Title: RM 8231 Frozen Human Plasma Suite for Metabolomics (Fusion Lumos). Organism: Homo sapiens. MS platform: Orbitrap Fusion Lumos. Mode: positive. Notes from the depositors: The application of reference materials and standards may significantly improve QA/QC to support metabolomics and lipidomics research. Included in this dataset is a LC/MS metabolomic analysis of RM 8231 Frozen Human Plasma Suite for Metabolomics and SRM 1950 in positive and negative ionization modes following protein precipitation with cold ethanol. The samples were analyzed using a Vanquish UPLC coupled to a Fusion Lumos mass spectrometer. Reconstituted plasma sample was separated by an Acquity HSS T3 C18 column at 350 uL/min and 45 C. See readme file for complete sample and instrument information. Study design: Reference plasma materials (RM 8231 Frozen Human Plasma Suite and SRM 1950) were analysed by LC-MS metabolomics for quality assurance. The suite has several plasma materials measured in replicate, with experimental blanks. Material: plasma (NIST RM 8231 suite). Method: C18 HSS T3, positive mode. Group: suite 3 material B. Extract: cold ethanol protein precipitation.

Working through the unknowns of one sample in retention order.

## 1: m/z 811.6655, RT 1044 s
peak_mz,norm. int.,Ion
60.0803,3,
71.0723,2,
86.0957,22,C5H12N+
104.1062,2,
124.9990,8,C2H6O4P+
146.9809,15,
184.0726,100,C5H15NO4P+
628.5376,2,
Call: Likely the lipid SM 42:3;O2 (C47H91N2O6P, [M+H]+). (p = 0.77)

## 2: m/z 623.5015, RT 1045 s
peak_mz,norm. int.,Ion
55.0537,24,C4H7+
57.0693,100,C4H9+
67.0536,68,C5H7+
69.0692,28,C5H9+
71.0848,68,C5H11+
79.0534,58,C6H7+
81.0691,66,C6H9+
83.0847,29,C6H11+
85.1003,44,C6H13+
91.0534,74,C7H7+
93.0690,53,C7H9+
95.0846,74,C7H11+
105.0689,38,C8H9+
109.1002,37,C8H13+
117.0689,31,C9H9+
119.0845,32,C9H11+
131.0845,38,C10H11+
623.5012,41,precursor
Call: Ion formula probably C41H67O4+.

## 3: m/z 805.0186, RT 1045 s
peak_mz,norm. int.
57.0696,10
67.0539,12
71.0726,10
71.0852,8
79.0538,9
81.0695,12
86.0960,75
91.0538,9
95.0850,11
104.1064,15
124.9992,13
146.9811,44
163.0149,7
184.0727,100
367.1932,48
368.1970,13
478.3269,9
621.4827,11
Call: By mass alone: 104.1064 C5H14NO+, 95.0850 C7H11+, 91.0538 C7H7+, 86.0960 C5H12N+, 81.0695 C6H9+, 79.0538 C6H7+, 71.0852 C5H11+, 67.0539 C5H7+, 57.0696 C4H9+. No formula scored well. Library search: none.

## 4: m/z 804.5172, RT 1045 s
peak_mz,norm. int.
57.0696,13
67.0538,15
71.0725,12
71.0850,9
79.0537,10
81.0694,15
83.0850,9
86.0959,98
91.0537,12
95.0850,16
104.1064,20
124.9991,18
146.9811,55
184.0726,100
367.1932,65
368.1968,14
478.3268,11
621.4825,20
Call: By mass alone: 104.1064 C5H14NO+, 95.0850 C7H11+, 91.0537 C7H7+, 86.0959 C5H12N+, 83.0850 C6H11+, 81.0694 C6H9+, 79.0537 C6H7+, 71.0850 C5H11+, 67.0538 C5H7+, 57.0696 C4H9+. Often a marker: 104.1064 (choline); isomers are possible. No formula scored well. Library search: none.

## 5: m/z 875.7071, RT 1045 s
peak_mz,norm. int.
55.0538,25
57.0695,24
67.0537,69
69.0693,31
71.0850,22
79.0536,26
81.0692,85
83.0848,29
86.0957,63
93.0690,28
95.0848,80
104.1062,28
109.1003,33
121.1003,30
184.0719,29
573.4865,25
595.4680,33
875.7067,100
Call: By mass alone: 121.1003 C9H13+, 109.1003 C8H13+, 104.1062 C5H14NO+, 95.0848 C7H11+, 93.0690 C7H9+, 86.0957 C5H12N+, 83.0848 C6H11+, 81.0692 C6H9+, 79.0536 C6H7+, 71.0850 C5H11+, 69.0693 C5H9+, 67.0537 C5H7+, 57.0695 C4H9+, 55.0538 C4H7+. Often a marker: 104.1062 (choline); isomers are possible. No formula scored well. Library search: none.

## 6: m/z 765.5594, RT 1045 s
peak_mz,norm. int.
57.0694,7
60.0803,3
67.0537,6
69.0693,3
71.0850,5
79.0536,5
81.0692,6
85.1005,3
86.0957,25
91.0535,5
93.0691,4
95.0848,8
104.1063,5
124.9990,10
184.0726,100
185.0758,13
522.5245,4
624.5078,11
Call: Tentatively the lipid PC O-36:6 (C44H78NO7P, [M+H]+). What was isolated is the M+1 isotope of that ion. (p = 0.51)

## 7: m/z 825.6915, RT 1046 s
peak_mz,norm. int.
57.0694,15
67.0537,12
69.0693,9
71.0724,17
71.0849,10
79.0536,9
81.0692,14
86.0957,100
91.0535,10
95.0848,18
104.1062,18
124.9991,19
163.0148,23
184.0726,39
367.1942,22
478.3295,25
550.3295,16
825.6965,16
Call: By mass alone: 104.1062 C5H14NO+, 95.0848 C7H11+, 91.0535 C7H7+, 86.0957 C5H12N+, 81.0692 C6H9+, 79.0536 C6H7+, 71.0849 C5H11+, 69.0693 C5H9+, 67.0537 C5H7+, 57.0694 C4H9+. Often a marker: 104.1062 (choline); isomers are possible. No formula scored well. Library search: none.

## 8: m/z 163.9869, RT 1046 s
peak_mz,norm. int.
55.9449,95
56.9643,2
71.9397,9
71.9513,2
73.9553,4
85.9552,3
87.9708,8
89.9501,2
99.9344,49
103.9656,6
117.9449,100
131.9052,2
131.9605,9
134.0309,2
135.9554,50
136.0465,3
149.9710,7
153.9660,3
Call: Reads as inorganic or metal-containing ion. (p = 0.80)

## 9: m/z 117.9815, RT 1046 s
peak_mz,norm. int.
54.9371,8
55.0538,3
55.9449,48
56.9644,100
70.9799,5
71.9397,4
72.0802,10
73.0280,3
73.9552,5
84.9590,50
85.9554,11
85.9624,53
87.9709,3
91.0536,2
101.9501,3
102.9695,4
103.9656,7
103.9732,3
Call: Reads as inorganic or metal-containing ion. (p = 0.80)

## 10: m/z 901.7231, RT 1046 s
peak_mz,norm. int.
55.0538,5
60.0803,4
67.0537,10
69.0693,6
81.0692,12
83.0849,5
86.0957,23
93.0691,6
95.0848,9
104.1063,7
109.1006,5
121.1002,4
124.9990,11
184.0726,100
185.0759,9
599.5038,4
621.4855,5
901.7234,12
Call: By mass alone: 109.1006 C8H13+, 104.1063 C5H14NO+, 95.0848 C7H11+, 93.0691 C7H9+, 86.0957 C5H12N+, 81.0692 C6H9+, 69.0693 C5H9+, 67.0537 C5H7+. No formula scored well. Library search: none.

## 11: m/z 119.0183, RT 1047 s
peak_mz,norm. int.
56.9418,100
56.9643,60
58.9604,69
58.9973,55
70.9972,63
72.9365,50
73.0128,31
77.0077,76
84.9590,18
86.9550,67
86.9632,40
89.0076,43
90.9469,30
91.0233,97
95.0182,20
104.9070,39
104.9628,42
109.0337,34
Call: Likely magnesium adduct ion: MgC2H7O4+. (p = 0.69)

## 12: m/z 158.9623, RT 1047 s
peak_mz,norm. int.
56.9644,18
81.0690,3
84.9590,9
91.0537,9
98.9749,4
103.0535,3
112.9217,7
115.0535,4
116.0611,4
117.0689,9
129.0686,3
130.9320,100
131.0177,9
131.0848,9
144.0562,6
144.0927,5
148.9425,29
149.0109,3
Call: No formula scored well. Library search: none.

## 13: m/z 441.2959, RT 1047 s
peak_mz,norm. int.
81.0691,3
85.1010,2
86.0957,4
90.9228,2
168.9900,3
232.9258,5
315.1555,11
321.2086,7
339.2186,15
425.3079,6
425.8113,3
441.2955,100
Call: By mass alone: 86.0957 C5H12N+, 85.1010 C6H13+, 81.0691 C6H9+. Often a marker: 86.0957 (leucine or isoleucine immonium); isomers are possible. No formula scored well. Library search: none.

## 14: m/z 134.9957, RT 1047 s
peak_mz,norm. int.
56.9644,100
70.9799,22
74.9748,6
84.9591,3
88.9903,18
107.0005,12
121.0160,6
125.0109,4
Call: Likely calcium adduct ion: CaC2H7O4+. (p = 0.93)

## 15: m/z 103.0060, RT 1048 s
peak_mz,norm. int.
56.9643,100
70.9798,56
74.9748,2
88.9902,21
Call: Likely calcium adduct ion: CaC2H7O2+. (p = 0.87)
